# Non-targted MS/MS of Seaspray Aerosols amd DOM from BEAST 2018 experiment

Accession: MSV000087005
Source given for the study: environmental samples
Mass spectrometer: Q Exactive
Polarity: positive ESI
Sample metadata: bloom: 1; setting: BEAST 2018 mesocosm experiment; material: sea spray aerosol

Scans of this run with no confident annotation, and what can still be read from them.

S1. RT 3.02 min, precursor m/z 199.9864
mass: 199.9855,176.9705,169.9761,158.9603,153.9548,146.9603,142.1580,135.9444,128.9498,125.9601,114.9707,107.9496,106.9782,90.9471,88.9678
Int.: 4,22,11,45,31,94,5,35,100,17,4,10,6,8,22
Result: Likely inorganic or metal-containing ion.

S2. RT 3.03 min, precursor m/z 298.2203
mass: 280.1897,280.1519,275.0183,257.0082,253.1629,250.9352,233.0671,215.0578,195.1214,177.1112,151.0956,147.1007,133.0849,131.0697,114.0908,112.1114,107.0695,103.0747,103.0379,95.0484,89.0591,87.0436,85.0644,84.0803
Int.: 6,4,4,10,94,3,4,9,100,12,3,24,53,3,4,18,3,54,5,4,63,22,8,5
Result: Best ion formula, uncertain: C13H32NO6+.
Annotated peaks: 253.1629: C11H25O6+ loss of C2H7N; 195.1214: C8H19O5+ loss of C5H13NO; 147.1007: C7H15O3+ loss of C6H17NO3; 133.0849: C6H13O3+ loss of C7H19NO3; 103.0747: C5H11O2+ loss of C8H21NO4; 103.0379: C4H7O3+ loss of C9H25NO3; 95.0484: C6H7O+; 89.0591: C4H9O2+; 87.0436: C4H7O2+; 85.0644: C5H9O+

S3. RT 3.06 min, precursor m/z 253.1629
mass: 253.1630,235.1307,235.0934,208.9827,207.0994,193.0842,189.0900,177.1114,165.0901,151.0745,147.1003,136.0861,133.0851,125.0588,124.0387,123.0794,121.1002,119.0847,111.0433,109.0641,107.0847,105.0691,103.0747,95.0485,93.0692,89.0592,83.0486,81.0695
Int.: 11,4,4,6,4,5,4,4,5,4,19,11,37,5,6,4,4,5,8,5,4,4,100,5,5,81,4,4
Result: Likely 2,5,8,11,14-Pentaoxahexadecan-16-ol, COCCOCCOCCOCCOCCO (C11H24O6, [M+H]+). Likely class: Organooxygen compounds.
Structure candidates for C11H24O6 [M+H]+, most likely first: 2,5,8,11,14-Pentaoxahexadecan-16-ol, COCCOCCOCCOCCOCCO (0.79); something else (0.21)
Annotated peaks: 253.1630: precursor; 165.0901: C10H13O2+ loss of CH12O4; 151.0745: C9H11O2+ loss of C2H14O4; 147.1003: C7H15O3+ (*CCOCCOCCOC); 133.0851: C6H13O3+ loss of C5H12O3; 125.0588: C7H9O2+ loss of C4H16O4; 119.0847: C9H11+ loss of C2H14O6; 111.0433: C6H7O2+ loss of C5H18O4; 109.0641: C7H9O+ loss of C4H16O5; 103.0747: C5H11O2+ (*CCOCCOC); 95.0485: C6H7O+ loss of C5H18O5; 93.0692: C7H9+ loss of C4H16O6; 89.0592: C4H9O2+ loss of C7H16O4; 81.0695: C6H9+ loss of C5H16O6

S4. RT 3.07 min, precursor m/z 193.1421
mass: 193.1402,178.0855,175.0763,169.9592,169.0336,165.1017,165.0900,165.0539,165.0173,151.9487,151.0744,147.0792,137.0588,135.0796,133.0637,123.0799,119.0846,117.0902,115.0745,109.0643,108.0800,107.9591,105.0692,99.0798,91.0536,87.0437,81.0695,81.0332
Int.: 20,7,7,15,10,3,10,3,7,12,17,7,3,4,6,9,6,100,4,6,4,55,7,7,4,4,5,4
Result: Likely formula C9H20O4 ([M+H]+, ion C9H21O4+).

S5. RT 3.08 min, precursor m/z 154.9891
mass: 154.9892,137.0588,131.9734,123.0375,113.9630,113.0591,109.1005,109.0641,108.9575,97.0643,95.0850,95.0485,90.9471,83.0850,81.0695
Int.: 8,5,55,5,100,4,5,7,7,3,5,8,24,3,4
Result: Reads as iron adduct ion (FeC4H7N2O+).

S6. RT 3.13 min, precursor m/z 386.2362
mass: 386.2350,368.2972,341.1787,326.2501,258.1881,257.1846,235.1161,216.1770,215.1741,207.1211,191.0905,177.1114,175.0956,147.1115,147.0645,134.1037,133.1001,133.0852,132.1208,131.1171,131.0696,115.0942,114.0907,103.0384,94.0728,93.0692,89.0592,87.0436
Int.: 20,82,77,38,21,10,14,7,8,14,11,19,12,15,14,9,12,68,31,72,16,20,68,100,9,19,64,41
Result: The ion is C16H36NO9+. A better scan would help confirm this.
Annotated peaks: 386.2350: precursor; 341.1787: C14H29O9+ loss of C2H7N; 207.1211: C9H19O5+ loss of C7H17NO4; 191.0905: C8H15O5+ loss of C8H21NO4; 177.1114: C8H17O4+; 175.0956: C8H15O4+; 147.0645: C6H11O4+; 133.1001: C10H13+; 133.0852: C6H13O3+; 131.0696: C6H11O3+; 103.0384: C4H7O3+; 93.0692: C7H9+; 89.0592: C4H9O2+; 87.0436: C4H7O2+

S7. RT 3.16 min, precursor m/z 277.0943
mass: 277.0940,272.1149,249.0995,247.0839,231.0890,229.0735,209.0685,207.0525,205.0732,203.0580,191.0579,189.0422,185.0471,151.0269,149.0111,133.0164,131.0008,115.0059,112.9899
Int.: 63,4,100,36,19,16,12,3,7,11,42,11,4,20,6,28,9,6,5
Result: Reads as calcium adduct ion (CaC10H21O6+).

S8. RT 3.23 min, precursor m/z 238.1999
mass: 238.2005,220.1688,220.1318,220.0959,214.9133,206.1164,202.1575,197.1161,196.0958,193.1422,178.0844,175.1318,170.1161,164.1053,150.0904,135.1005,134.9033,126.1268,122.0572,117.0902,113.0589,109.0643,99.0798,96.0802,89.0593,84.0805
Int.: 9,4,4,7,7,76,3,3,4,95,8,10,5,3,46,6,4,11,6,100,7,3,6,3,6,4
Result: Best ion formula, uncertain: C11H28NO4+. This spectrum alone may not be enough to confirm it.
Annotated peaks: 238.2005: precursor; 193.1422: C9H21O4+ loss of C2H7N; 175.1318: C9H19O3+ loss of C2H9NO; 135.1005: C6H15O3+ loss of C5H13NO; 117.0902: C6H13O2+ loss of C5H15NO2; 113.0589: C6H9O2+ loss of C5H19NO2; 99.0798: C6H11O+ loss of C5H17NO3; 89.0593: C4H9O2+ loss of C7H19NO2

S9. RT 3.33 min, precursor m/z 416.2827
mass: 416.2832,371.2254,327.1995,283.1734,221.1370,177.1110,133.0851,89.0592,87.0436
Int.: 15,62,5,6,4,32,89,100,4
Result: Likely formula C18H38O9 ([M+NH4]+, ion C18H42NO9+).
Structure candidates for C18H38O9 [M+NH4]+, most likely first: 3,6,9,12,15,18,21,24-octaoxahexacosan-1-ol, CCOCCOCCOCCOCCOCCOCCOCCOCCO (0.41); something else (0.59)
Annotated peaks: 416.2832: precursor; 371.2254: C16H35O9+ loss of C2H7N; 327.1995: C14H31O8+ loss of C4H11NO; 283.1734: C12H27O7+ loss of C6H15NO2; 221.1370: C10H21O5+ loss of C8H21NO4; 177.1110: C8H17O4+; 133.0851: C6H13O3+; 89.0592: C4H9O2+

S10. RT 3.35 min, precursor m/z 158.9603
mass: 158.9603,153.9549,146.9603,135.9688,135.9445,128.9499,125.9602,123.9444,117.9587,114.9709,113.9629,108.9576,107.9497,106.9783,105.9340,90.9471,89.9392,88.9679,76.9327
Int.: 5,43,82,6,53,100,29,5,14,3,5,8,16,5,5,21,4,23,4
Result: Likely inorganic or metal-containing ion.

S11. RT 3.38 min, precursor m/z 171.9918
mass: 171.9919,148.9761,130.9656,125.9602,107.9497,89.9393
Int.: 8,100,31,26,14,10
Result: Likely inorganic or metal-containing ion.

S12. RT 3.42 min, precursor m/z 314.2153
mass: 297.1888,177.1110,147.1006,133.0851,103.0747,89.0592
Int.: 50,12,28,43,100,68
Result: Likely hexaethylene glycol monomethyl ether, COCCOCCOCCOCCOCCOCCO (C13H28O7, [M+NH4]+).
Structure candidates for C13H28O7 [M+NH4]+, most likely first: hexaethylene glycol monomethyl ether, COCCOCCOCCOCCOCCOCCO (0.80); something else (0.20)
Annotated peaks: 297.1888: C13H29O7+ loss of NH3; 147.1006: C7H15O3+ (*CCOCCOCCOC); 133.0851: C6H13O3+ loss of C7H19NO4; 103.0747: C5H11O2+ (*CCOCCOC); 89.0592: C4H9O2+

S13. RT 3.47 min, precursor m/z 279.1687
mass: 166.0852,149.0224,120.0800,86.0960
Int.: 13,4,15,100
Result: Tentatively H-Leu-Phe-OH, CC(C)CC(N)C(=O)NC(Cc1ccccc1)C(=O)O or a related isomer (C15H22N2O3, [M+H]+). Likely class: Carboxylic acids and derivatives.
Structure candidates for C15H22N2O3 [M+H]+, most likely first: H-Leu-Phe-OH, CC(C)CC(N)C(=O)NC(Cc1ccccc1)C(=O)O (0.53); H-Ile-Phe, CCC(C)C(N)C(=O)NC(Cc1ccccc1)C(=O)O (0.06); something else (0.41)
Annotated peaks: 166.0852: C9H12NO2+ loss of C6H11NO; 120.0800: C8H10N+ loss of C7H13NO3; 86.0960: C5H12N+ loss of C10H11NO3

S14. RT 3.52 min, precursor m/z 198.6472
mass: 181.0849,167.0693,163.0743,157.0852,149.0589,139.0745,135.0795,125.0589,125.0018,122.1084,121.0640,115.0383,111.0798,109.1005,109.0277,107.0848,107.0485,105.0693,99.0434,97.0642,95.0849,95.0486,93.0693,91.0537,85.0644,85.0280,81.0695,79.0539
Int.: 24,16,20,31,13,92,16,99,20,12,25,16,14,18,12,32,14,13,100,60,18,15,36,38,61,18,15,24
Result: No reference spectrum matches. No formula scored well.

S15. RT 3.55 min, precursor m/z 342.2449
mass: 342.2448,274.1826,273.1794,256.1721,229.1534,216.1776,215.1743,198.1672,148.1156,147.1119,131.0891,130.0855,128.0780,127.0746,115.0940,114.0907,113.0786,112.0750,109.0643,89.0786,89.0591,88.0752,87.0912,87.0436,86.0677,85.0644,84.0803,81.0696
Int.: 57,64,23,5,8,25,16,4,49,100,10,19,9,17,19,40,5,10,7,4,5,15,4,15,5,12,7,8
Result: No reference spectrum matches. No formula scored well. Neutral losses: C5H8 to 274.1826. Fragments with one fitting formula: 147.1119 C6H15N2O2+, 130.0855 C6H12NO2+, 127.0746 C7H11O2+, 114.0907 C6H12NO+, 112.0750 C6H10NO+, 109.0643 C7H9O+, 88.0752 C4H10NO+, 87.0436 C4H7O2+, 85.0644 C5H9O+, 84.0803 C5H10N+, 81.0696 C6H9+.

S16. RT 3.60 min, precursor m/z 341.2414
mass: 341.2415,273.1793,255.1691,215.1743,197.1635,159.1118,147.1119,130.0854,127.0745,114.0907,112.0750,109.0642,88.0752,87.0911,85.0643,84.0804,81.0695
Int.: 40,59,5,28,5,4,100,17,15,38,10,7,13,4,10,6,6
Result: Likely formula C18H32N2O4 ([M+H]+, ion C18H33N2O4+).
Annotated peaks: 341.2415: precursor; 273.1793: C13H25N2O4+ loss of C5H8; 255.1691: C13H23N2O3+ loss of C5H10O; 215.1743: C11H23N2O2+ loss of C7H10O2; 197.1635: C11H21N2O+ loss of C7H12O3; 147.1119: C6H15N2O2+ loss of C12H18O2; 130.0854: C6H12NO2+; 127.0745: C7H11O2+; 114.0907: C6H12NO+; 112.0750: C6H10NO+; 109.0642: C7H9O+; 88.0752: C4H10NO+; 85.0643: C5H9O+; 84.0804: C5H10N+; 81.0695: C6H9+

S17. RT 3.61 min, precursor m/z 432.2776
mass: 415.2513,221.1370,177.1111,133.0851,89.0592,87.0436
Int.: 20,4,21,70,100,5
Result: Likely Nonaethylene glycol, OCCOCCOCCOCCOCCOCCOCCOCCOCCO (C18H38O10, [M+NH4]+).
Structure candidates for C18H38O10 [M+NH4]+, most likely first: Nonaethylene glycol, OCCOCCOCCOCCOCCOCCOCCOCCOCCO (0.88); something else (0.12)
Annotated peaks: 415.2513: C18H39O10+ loss of NH3; 177.1111: C8H17O4+ (*CCOCCOCCOCCO); 133.0851: C6H13O3+ (*CCOCCOCCO); 89.0592: C4H9O2+ (*CCOCCO); 87.0436: C4H7O2+

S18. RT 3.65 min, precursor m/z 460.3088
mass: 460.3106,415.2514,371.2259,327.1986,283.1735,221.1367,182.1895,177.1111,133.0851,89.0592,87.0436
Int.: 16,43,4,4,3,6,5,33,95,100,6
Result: [M+NH4]+ of C20H42O10; best candidate, uncertain: PEG-10EO, CCOCCOCCOCCOCCOCCOCCOCCOCCOCCO.
Structure candidates for C20H42O10 [M+NH4]+, most likely first: PEG-10EO, CCOCCOCCOCCOCCOCCOCCOCCOCCOCCO (0.55); something else (0.45)
Annotated peaks: 460.3106: precursor; 415.2514: C18H39O10+ loss of C2H7N; 327.1986: C14H31O8+ loss of C6H15NO2; 221.1367: C10H21O5+; 182.1895: C12H24N+; 177.1111: C8H17O4+; 133.0851: C6H13O3+; 89.0592: C4H9O2+; 87.0436: C4H7O2+

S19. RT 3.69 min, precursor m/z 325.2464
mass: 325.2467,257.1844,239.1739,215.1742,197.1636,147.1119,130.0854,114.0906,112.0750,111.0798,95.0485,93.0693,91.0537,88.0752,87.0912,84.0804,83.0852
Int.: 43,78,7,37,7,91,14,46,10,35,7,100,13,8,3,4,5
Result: Likely formula C18H32N2O3 ([M+H]+, ion C18H33N2O3+).
Annotated peaks: 325.2467: precursor; 257.1844: C13H25N2O3+ loss of C5H8; 239.1739: C13H23N2O2+ loss of C5H10O; 215.1742: C11H23N2O2+ loss of C7H10O; 197.1636: C11H21N2O+ loss of C7H12O2; 147.1119: C6H15N2O2+ loss of C12H18O; 130.0854: C6H12NO2+ loss of C12H21NO; 114.0906: C6H12NO+; 112.0750: C6H10NO+; 111.0798: C7H11O+; 95.0485: C6H7O+; 93.0693: C7H9+; 91.0537: C7H7+; 88.0752: C4H10NO+; 84.0804: C5H10N+; 83.0852: C6H11+
